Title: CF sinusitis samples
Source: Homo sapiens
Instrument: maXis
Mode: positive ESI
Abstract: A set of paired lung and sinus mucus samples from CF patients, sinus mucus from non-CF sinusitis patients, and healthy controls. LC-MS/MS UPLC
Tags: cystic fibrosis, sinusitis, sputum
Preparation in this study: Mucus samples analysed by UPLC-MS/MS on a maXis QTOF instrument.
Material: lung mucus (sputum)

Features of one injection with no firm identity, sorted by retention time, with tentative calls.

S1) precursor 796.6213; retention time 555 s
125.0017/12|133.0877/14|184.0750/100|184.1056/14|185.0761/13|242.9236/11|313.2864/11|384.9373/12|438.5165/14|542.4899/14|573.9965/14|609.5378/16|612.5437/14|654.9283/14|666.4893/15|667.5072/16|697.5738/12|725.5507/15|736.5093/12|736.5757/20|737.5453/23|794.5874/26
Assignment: Precursor loses C3H9N to 737.5453. Tentative composition C44H88NNaO7P+. Another ion of the same compound would help confirm this. (p = 0.85)

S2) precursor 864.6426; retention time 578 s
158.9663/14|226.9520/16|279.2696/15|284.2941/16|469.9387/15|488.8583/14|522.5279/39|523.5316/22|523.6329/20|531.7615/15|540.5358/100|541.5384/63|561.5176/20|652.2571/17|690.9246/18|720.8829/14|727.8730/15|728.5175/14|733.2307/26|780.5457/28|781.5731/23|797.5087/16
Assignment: Precursor loses C12H20O10 to 540.5358. Tentative composition C46H90NO13+. This scan alone may not settle the call.

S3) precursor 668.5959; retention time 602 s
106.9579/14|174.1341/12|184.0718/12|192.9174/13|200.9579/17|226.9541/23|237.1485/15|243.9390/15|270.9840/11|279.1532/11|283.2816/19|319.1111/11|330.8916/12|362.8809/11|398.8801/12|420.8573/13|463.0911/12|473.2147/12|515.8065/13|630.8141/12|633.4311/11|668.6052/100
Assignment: Likely inorganic or metal-containing ion. (p = 0.65)

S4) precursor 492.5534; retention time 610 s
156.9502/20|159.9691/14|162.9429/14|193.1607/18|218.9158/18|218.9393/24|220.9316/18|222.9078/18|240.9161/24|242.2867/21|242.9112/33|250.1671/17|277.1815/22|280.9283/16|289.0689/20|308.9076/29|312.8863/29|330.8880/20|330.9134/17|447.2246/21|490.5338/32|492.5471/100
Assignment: Likely inorganic or metal-containing ion. (p = 0.65)

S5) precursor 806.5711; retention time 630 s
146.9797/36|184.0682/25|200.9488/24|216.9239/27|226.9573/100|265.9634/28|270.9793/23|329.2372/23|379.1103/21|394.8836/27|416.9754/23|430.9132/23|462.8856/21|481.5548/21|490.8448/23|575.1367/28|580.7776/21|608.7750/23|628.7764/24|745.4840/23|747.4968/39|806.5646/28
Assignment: Precursor loses C3H9N to 747.4968. Tentative composition C44H82NNaO8P+. Another ion of the same compound would help confirm this. Some main peaks are unassigned, so the spectrum may be mixed.

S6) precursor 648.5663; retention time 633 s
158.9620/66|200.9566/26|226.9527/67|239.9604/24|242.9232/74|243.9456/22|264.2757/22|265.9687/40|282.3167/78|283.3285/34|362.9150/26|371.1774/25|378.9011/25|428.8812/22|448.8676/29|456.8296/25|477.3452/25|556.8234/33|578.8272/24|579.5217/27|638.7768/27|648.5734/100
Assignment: Likely inorganic or metal-containing ion. (p = 0.65)

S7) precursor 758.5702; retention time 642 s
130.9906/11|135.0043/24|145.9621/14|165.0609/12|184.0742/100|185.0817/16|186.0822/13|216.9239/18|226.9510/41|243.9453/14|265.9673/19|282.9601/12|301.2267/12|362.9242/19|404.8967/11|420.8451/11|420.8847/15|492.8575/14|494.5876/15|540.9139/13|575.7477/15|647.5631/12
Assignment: Tentative composition C42H81NO8P+. This scan alone may not settle the call. Some main peaks are unassigned, so the spectrum may be mixed.

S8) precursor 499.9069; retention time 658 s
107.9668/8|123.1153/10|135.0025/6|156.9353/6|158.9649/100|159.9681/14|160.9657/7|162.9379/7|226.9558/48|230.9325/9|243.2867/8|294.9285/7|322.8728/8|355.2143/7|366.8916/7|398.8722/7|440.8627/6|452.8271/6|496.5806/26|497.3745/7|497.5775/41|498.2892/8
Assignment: Likely inorganic or metal-containing ion. (p = 0.65)

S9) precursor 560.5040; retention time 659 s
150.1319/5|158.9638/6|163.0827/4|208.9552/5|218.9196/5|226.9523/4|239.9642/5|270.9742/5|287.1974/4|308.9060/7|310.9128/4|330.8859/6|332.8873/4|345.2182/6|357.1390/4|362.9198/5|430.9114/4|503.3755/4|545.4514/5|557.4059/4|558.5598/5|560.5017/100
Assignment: The ion is C34H67NNaO3+. Another ion of the same compound would help confirm this.

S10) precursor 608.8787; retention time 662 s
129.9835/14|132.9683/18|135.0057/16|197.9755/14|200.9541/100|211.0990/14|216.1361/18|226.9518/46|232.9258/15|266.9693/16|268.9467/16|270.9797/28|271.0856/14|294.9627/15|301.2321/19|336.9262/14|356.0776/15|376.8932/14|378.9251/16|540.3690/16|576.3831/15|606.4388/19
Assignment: Likely inorganic or metal-containing ion. (p = 0.65)

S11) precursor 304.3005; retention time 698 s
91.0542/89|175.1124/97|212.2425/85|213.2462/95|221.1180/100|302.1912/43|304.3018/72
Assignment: Tentative composition C21H38N+. This scan alone may not settle the call.

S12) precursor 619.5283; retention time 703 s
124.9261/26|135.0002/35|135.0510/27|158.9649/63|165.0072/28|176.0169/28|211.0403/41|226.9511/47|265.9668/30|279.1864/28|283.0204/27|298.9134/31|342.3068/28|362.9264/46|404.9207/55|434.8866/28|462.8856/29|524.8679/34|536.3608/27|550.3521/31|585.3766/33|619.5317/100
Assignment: Likely inorganic or metal-containing ion. (p = 0.65)

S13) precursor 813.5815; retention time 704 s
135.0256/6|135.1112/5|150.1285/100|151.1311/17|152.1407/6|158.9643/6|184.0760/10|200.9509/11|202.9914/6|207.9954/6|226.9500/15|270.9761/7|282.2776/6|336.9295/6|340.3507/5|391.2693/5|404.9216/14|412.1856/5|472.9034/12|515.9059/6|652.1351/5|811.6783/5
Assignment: Tentative composition C44H82N2O9P+. (p = 0.57)

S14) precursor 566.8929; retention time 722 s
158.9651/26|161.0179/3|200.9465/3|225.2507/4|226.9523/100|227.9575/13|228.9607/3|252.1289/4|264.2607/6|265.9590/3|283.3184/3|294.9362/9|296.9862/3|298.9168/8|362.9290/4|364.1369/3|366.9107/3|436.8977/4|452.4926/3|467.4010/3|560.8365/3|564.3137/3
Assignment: Likely inorganic or metal-containing ion. (p = 0.65)

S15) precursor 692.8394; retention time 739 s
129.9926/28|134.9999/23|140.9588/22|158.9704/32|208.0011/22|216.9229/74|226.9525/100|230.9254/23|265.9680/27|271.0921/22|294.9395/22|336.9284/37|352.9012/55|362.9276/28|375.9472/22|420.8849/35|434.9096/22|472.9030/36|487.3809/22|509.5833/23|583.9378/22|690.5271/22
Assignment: Likely inorganic or metal-containing ion. (p = 0.65)
